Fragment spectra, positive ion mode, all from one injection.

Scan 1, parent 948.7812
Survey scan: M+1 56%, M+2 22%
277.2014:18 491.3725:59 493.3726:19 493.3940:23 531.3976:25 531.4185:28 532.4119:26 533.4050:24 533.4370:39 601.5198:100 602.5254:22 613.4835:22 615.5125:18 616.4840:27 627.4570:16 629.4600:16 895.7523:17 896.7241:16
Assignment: Tentative composition C57H106NO9+. It comes off at 5.7 min. Collision energy 20.

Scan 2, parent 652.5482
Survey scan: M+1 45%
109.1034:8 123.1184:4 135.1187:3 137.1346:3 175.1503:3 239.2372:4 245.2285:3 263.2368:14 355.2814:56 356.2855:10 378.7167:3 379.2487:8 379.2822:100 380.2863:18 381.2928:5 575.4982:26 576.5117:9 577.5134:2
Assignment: Tentative composition C39H74NO6+. It comes off at 5.7 min. Collision energy 20.

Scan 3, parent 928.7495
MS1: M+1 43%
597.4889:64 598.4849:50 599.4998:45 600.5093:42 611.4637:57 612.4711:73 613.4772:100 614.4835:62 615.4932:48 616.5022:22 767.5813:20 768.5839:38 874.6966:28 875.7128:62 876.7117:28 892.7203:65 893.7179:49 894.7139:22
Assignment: The ion is C57H100NO8+. Likely class: Glycerolipids. The selected precursor is its M+2 isotope peak. It comes off at 5.7 min. Collision energy 20.

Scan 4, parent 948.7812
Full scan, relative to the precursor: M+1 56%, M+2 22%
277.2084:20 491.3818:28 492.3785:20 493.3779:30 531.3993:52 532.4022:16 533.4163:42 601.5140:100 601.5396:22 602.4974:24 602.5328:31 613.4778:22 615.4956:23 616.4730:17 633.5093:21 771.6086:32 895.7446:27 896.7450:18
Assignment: Tentative composition C57H106NO9+. It comes off at 5.7 min. Collision energy 20.

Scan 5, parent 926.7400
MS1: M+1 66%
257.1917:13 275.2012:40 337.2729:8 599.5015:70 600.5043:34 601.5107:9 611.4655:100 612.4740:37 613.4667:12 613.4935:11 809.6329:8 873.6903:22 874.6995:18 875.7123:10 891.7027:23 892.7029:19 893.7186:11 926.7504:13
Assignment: The ion is C57H100NO8+. Likely class: Glycerolipids. A better scan would help confirm this. It comes off at 5.7 min. Collision energy 20.

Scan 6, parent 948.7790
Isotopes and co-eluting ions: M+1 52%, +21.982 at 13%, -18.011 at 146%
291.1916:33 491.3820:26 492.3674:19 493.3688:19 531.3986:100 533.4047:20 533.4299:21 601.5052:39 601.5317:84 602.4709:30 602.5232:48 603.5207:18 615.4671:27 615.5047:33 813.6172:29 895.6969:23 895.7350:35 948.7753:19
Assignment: Tentative composition C57H106NO9+. A better scan would help confirm this. It comes off at 5.6 min. Collision energy 20.

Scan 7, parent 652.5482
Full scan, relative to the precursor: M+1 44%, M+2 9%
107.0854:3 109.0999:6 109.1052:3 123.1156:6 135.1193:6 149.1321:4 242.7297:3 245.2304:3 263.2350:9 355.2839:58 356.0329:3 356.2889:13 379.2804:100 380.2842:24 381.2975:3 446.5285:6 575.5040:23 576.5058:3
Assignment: Tentative composition C39H74NO6+. A better scan would help confirm this. Much of the strong signal is not assigned to this ion. It comes off at 5.6 min. Collision energy 20.

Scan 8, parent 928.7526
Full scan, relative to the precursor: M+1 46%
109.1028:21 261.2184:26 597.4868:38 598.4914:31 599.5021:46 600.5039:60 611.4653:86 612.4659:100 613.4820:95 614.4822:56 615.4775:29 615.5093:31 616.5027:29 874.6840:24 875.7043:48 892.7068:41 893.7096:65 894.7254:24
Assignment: The ion is C57H100NO8+. Likely class: Glycerolipids. The selected precursor is its M+2 isotope peak. It comes off at 5.7 min. Collision energy 20.

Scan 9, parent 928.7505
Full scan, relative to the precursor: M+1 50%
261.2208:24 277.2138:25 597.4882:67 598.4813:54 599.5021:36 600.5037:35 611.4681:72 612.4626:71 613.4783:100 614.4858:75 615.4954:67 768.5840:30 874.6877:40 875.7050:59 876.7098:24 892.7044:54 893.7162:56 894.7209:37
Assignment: The ion is C57H100NO8+. Likely class: Glycerolipids. The selected precursor is its M+2 isotope peak. It comes off at 5.6 min. Collision energy 20.

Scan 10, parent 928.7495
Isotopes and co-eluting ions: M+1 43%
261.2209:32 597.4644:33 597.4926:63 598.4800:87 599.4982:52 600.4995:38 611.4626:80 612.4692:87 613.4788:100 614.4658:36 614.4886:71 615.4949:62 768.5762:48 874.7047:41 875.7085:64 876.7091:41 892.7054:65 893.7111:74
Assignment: The ion is C57H100NO8+. Likely class: Glycerolipids. The selected precursor is its M+2 isotope peak. It comes off at 5.6 min. Collision energy 20.

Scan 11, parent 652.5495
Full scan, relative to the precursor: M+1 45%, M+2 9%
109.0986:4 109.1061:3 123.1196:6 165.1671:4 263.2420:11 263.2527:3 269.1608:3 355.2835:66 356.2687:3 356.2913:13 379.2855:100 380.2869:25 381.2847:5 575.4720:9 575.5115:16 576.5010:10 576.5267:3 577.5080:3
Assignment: Tentative composition C39H74NO6+. It comes off at 5.7 min. Collision energy 20.

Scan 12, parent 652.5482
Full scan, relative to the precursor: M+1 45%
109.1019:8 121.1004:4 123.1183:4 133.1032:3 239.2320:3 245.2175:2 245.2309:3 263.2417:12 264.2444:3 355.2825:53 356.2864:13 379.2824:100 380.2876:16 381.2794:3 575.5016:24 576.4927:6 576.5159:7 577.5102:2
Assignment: Tentative composition C39H74NO6+. It comes off at 5.7 min. Collision energy 20.

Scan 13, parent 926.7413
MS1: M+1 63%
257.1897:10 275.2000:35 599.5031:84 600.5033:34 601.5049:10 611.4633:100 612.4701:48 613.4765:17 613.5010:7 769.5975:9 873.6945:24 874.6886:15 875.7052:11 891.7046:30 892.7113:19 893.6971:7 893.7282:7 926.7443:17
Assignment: The ion is C57H100NO8+. Likely class: Glycerolipids. It comes off at 5.7 min. Collision energy 20.

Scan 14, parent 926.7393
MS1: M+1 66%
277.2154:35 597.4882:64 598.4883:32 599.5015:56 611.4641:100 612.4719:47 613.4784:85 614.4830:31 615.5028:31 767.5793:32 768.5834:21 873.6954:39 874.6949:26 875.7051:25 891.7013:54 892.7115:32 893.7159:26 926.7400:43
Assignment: Tentative composition C57H98NO8+. The selected precursor is its M+2 isotope peak. It comes off at 5.6 min. Collision energy 20.

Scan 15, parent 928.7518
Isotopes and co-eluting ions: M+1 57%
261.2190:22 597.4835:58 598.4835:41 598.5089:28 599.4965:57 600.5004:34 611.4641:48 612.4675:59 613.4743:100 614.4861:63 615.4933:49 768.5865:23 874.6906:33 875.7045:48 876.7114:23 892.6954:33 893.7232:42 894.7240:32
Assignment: The ion is C57H102NO8+. Likely class: Glycerolipids. A better scan would help confirm this. It comes off at 5.6 min. Collision energy 20.

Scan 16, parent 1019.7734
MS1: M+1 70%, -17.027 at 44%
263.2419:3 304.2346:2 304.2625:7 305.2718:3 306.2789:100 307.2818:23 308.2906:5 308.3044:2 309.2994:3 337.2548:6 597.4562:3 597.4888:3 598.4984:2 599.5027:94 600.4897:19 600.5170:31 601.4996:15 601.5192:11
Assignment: C59H108N2O9P+; most likely C59H104NO9P as [M+NH4]+. No structure assigned. Likely class: Glycerophospholipids. It comes off at 5.7 min. Collision energy 20.
Chance of each structure for C59H104NO9P [M+NH4]+: CCCCCC=CCC=CCCCCCCCC(=O)NCCOP(=O)(O)OCC(COC(=O)CCCCCCCC=CCC=CCCCCC)OC(=O)CCCCCCCC=CCC=CCCCCC: 0.30; CCCC=CCC=CCCCCCCCC(=O)OCC(COP(=O)(O)OCCNC(=O)CCCCCCCC=CCC=CCCCCC)OC(=O)CCCCCCCCCC=CCC=CCCCCC: 0.03; CCCCCC=CCC=CCC=CCCCCCCC(=O)OCC(COP(=O)(O)OCCNC(=O)CCCCCCCC=CCC=CCCCCC)OC(=O)CCCCC=CCCCCCCCCC: 0.03; other: 0.64

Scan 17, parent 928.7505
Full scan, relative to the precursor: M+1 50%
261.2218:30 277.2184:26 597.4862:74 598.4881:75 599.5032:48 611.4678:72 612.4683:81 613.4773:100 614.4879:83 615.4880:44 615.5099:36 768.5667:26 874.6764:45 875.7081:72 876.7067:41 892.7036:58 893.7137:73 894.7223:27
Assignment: The ion is C57H102NO8+. Likely class: Glycerolipids. A better scan would help confirm this. It comes off at 5.6 min. Collision energy 20.

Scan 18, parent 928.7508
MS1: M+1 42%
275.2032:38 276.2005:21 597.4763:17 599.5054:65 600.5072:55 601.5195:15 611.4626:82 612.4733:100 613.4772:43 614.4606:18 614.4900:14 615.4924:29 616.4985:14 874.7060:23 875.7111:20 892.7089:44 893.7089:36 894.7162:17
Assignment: The ion is C57H100NO8+. Likely class: Glycerolipids. The selected precursor is its M+2 isotope peak. It comes off at 5.7 min. Collision energy 20.

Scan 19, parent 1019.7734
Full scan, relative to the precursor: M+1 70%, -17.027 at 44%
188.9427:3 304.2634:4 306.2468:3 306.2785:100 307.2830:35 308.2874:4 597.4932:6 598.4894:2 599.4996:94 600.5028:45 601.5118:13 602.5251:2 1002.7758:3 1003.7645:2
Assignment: C59H108N2O9P+; most likely C59H104NO9P as [M+NH4]+. No structure assigned. Likely class: Glycerophospholipids. It comes off at 5.7 min. Collision energy 20.
Chance of each structure for C59H104NO9P [M+NH4]+: CCCCCC=CCC=CCCCCCCCC(=O)NCCOP(=O)(O)OCC(COC(=O)CCCCCCCC=CCC=CCCCCC)OC(=O)CCCCCCCC=CCC=CCCCCC: 0.30; CCCC=CCC=CCCCCCCCC(=O)OCC(COP(=O)(O)OCCNC(=O)CCCCCCCC=CCC=CCCCCC)OC(=O)CCCCCCCCCC=CCC=CCCCCC: 0.03; CCCCCC=CCC=CCC=CCCCCCCC(=O)OCC(COP(=O)(O)OCCNC(=O)CCCCCCCC=CCC=CCCCCC)OC(=O)CCCCC=CCCCCCCCCC: 0.03; other: 0.64

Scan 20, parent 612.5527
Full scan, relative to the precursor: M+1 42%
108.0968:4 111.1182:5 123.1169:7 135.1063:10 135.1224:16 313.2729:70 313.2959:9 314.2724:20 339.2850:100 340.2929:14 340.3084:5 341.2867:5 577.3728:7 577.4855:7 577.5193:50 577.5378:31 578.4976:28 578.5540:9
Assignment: The ion is C37H74NO5+. Much of the strong signal is not assigned to this ion. It comes off at 5.6 min. Collision energy 20.

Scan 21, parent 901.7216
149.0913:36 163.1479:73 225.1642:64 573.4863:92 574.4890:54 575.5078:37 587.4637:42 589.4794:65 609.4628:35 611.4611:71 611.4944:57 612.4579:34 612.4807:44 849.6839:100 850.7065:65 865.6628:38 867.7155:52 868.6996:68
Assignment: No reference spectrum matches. No formula scored well. By mass alone: 149.0913 C5H13N2O3+. It comes off at 5.6 min. Collision energy 20.

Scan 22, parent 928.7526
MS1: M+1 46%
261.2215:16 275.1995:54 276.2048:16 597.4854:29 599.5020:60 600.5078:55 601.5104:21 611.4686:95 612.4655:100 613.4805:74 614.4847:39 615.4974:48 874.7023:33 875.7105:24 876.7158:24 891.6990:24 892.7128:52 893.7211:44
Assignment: The ion is C57H102NO8+. Likely class: Glycerolipids. A better scan would help confirm this. It comes off at 5.7 min. Collision energy 20.

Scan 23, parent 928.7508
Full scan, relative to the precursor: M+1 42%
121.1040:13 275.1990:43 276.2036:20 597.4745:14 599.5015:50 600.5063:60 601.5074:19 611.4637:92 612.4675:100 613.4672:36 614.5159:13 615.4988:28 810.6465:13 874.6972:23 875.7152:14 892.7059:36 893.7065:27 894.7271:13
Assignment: The ion is C57H102NO8+. Likely class: Glycerolipids. A better scan would help confirm this. It comes off at 5.7 min. Collision energy 20.

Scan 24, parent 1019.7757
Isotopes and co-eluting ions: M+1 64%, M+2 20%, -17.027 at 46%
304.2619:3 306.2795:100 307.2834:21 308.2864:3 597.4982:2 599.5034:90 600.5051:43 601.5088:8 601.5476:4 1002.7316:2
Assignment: C59H108N2O9P+; most likely C59H104NO9P as [M+NH4]+. No structure assigned. Likely class: Glycerophospholipids. It comes off at 5.7 min. Collision energy 20.
Chance of each structure for C59H104NO9P [M+NH4]+: CCCCCC=CCC=CCCCCCCCC(=O)NCCOP(=O)(O)OCC(COC(=O)CCCCCCCC=CCC=CCCCCC)OC(=O)CCCCCCCC=CCC=CCCCCC: 0.30; CCCC=CCC=CCCCCCCCC(=O)OCC(COP(=O)(O)OCCNC(=O)CCCCCCCC=CCC=CCCCCC)OC(=O)CCCCCCCCCC=CCC=CCCCCC: 0.03; CCCCCC=CCC=CCC=CCCCCCCC(=O)OCC(COP(=O)(O)OCCNC(=O)CCCCCCCC=CCC=CCCCCC)OC(=O)CCCCC=CCCCCCCCCC: 0.03; other: 0.64

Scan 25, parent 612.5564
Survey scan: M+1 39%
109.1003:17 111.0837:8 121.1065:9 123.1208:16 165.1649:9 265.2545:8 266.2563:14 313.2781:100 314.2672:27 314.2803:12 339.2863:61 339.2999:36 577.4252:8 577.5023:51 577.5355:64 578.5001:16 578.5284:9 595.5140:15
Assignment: The ion is C37H74NO5+. A better scan would help confirm this. It comes off at 5.6 min. Collision energy 20.

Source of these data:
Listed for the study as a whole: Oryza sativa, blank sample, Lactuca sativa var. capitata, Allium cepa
Acquired on: Waters Xevo G2 Q-Tof
Run details: organism: Glycine max; cultivar: Misuzu; biomaterial provider: NARO Genebank
Dataset: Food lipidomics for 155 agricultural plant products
